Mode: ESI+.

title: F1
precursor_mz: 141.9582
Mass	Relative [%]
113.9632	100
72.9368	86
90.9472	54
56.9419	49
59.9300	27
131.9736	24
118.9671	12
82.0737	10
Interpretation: Reads as inorganic or metal-containing ion. Confidence 0.80. Retention time: 13.8 min. CE 35.

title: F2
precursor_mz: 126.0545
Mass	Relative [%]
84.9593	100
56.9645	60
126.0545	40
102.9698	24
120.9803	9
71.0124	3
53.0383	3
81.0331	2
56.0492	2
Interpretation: Ion formula C6H8NO2+; adduct and structure open. Much of the strong signal is not assigned to this ion. The spectrum may be mixed. Retention time: 13.7 min. CE 35.

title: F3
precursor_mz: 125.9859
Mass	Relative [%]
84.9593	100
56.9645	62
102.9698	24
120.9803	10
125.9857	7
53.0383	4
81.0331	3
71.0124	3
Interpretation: Likely calcium adduct ion: CaC3H4NO2+. Confidence 0.65. Retention time: 13.7 min. CE 35.

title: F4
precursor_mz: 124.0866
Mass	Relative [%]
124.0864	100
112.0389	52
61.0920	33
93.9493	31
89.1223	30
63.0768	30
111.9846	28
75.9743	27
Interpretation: Ion formula C6H10N3+; adduct and structure open. This scan alone may not settle the call. The spectrum may be mixed. Retention time: 13.7 min. CE 35.

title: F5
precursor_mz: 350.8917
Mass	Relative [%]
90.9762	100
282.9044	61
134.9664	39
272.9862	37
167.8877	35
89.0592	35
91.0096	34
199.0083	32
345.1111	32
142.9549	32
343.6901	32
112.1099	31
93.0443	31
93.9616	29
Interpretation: Reads as inorganic or metal-containing ion. Confidence 0.65. Retention time: 13.8 min. CE 35.

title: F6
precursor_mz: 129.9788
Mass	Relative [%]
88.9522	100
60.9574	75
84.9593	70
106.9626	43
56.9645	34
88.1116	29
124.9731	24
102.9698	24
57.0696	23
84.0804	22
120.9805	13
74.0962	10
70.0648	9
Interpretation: Reads as inorganic or metal-containing ion. Confidence 0.80. The spectrum may be mixed. Retention time: 13.7 min. CE 35.

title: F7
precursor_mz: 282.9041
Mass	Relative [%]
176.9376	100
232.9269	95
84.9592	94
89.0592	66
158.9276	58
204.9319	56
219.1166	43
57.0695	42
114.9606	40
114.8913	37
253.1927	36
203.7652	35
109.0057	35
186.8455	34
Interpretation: Reads as inorganic or metal-containing ion. Confidence 0.65. Retention time: 13.7 min. CE 35.

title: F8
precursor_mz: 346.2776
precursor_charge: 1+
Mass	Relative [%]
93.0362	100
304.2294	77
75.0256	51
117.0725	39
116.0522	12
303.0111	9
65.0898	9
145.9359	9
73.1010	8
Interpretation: Neutral losses: C3H6 to 304.2294. Retention time: 13.7 min. CE 35.

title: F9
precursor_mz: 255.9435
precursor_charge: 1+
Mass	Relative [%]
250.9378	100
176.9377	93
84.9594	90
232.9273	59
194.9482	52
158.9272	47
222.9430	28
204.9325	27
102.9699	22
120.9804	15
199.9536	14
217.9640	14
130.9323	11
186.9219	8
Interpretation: Reads as inorganic or metal-containing ion. Confidence 0.80. Retention time: 13.8 min. CE 35.

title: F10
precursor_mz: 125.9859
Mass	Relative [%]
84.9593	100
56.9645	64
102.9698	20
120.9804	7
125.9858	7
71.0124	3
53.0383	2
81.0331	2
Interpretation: Likely calcium adduct ion: CaC3H4NO2+. Confidence 0.65. Retention time: 13.8 min. CE 35.

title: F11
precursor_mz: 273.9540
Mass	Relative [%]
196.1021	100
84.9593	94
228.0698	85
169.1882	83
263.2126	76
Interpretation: Reads as inorganic or metal-containing ion. This scan alone may not settle the call. Confidence 0.78. Retention time: 13.8 min. CE 35.

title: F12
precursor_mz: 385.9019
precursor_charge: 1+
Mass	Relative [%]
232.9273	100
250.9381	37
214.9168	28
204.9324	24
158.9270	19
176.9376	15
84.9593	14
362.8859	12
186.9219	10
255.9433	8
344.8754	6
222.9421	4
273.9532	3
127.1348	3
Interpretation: Reads as inorganic or metal-containing ion. Confidence 0.80. Retention time: 13.8 min. CE 35.

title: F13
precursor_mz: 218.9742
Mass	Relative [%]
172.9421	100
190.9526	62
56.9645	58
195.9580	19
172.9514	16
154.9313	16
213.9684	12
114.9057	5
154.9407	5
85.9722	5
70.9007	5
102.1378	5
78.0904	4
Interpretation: Reads as inorganic or metal-containing ion. Confidence 0.80. Retention time: 13.8 min. CE 35.

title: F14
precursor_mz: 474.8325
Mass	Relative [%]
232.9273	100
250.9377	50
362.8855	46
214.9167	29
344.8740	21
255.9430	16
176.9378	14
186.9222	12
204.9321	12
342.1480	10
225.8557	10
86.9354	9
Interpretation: Reads as inorganic or metal-containing ion. Confidence 0.80. Retention time: 13.7 min. CE 35.

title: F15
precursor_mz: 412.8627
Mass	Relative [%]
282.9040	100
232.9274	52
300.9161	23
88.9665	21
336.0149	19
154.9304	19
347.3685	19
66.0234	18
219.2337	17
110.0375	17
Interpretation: Reads as inorganic or metal-containing ion. This scan alone may not settle the call. Confidence 0.78. Retention time: 13.7 min. CE 35.

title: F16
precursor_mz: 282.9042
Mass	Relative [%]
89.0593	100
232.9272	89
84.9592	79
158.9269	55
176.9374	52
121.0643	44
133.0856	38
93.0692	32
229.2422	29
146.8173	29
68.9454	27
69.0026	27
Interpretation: Reads as inorganic or metal-containing ion. Confidence 0.80. Retention time: 13.8 min. CE 35.

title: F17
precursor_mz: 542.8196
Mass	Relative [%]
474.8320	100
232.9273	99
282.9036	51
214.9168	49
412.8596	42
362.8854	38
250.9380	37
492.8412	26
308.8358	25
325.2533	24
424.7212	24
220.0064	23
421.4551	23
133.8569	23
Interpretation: Reads as inorganic or metal-containing ion. Confidence 0.80. Retention time: 13.7 min. CE 35.

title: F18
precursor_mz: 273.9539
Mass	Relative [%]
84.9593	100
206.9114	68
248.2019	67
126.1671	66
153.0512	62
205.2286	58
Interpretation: Reads as inorganic or metal-containing ion. This scan alone may not settle the call. Confidence 0.78. Retention time: 13.7 min. CE 35.

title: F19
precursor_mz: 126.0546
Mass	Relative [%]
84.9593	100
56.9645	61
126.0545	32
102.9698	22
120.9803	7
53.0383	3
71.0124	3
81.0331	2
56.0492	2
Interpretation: Ion formula C6H8NO2+; adduct and structure open. Much of the strong signal is not assigned to this ion. The spectrum may be mixed. Retention time: 13.8 min. CE 35.

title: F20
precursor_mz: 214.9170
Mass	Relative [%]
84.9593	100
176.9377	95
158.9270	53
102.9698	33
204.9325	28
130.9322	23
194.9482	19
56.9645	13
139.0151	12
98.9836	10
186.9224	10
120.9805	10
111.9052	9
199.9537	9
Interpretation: Reads as inorganic or metal-containing ion. Confidence 0.80. Retention time: 13.8 min. CE 35.

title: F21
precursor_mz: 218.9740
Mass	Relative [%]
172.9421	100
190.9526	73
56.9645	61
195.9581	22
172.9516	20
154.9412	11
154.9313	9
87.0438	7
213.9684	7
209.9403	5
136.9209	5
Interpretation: Reads as inorganic or metal-containing ion. Confidence 0.80. Retention time: 13.7 min. CE 35.

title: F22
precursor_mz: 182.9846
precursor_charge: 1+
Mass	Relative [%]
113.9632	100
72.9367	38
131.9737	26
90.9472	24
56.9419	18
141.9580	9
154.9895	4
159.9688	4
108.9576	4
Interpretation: Reads as inorganic or metal-containing ion. Confidence 0.80. Retention time: 13.8 min. CE 35.

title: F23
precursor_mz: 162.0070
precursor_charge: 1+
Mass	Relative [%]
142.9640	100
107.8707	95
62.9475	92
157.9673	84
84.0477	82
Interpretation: Reads as inorganic or metal-containing ion. Confidence 0.65. Retention time: 13.8 min. CE 35.

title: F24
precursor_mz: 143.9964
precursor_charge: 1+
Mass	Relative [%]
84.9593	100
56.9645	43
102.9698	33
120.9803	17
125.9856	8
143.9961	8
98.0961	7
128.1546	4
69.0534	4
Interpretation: Reads as inorganic or metal-containing ion. Confidence 0.80. Retention time: 13.8 min. CE 35.

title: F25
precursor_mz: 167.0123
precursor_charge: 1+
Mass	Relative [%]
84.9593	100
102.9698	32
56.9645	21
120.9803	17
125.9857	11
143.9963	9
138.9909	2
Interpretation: Reads as inorganic or metal-containing ion. Confidence 0.80. Retention time: 13.7 min. CE 35.

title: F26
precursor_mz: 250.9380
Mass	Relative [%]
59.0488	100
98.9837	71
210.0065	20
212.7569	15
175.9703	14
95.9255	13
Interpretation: Best ion formula, uncertain: C4H5NaO7PS+. Another ion of the same compound would help confirm this. Much of the strong signal is not assigned to this ion. The spectrum may be mixed. Retention time: 13.7 min. CE 35.

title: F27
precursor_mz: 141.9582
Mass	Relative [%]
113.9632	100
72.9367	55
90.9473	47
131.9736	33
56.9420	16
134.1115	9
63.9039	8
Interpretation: Reads as inorganic or metal-containing ion. Confidence 0.80. Retention time: 13.7 min. CE 35.

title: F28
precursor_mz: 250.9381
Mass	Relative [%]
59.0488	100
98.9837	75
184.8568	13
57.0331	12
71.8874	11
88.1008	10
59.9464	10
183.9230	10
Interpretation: Unknown. Retention time: 13.8 min. CE 35.

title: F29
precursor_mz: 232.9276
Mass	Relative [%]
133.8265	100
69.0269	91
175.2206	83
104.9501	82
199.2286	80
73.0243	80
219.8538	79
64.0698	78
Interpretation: Best ion formula, uncertain: C4H3NaO6PS+. This scan alone may not settle the call. Much of the strong signal is not assigned to this ion. Retention time: 13.7 min. CE 35.

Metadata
Species: Homo sapiens
MS platform: Obitrap ID-X Tribrid
Clinical group: deceased body donor
Method: HILIC, positive ESI, metabolomics
Material: tibial bone
Time: 2-10 days (fresh, pre-placement)
Decomposition stage: Fresh
Title: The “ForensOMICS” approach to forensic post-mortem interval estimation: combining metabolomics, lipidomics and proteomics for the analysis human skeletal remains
